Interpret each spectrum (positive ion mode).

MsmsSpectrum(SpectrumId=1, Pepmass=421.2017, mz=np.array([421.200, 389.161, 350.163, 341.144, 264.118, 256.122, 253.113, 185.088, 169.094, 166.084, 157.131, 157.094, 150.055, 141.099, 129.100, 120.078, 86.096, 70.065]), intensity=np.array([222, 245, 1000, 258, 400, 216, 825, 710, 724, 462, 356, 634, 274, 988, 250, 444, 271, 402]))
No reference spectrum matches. Formula: undetermined. Low-mass fragments fit 86.096 C5H12N+, 70.065 C4H8N+. Observed at 184 s.

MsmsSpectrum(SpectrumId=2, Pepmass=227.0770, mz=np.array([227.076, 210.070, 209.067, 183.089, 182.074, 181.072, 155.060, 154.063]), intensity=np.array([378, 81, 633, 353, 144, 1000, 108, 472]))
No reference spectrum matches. Formula candidates: C8H11N4O4+ 0.68. If right, neutral C8H10N4O4, [M+H]+. Precursor loses H2O to 209.067, CO2 to 183.089, CH2O2 to 181.072. Observed at 186 s.

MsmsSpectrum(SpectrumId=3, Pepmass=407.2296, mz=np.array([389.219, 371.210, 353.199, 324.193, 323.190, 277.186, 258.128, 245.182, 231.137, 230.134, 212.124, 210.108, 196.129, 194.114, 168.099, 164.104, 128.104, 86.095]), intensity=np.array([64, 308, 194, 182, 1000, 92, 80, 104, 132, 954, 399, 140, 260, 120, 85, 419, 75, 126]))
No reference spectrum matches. Formula candidates: C17H35N4O5S+ 0.18. Precursor loses 2 H2O to 371.210, 3 H2O to 353.199, C6H10O5 to 245.182. Low-mass fragments fit 86.095 C5H12N+. Observed at 187 s.

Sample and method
Source given for the study: food metagenome
Acquired on: maXis
Method: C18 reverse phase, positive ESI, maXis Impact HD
Material: food
Extract: ethanol-water
Title: GFOP - Food - Plate1-26;28
Tags: Food, Global FoodOmics, GFOP, Beverage
MassIVE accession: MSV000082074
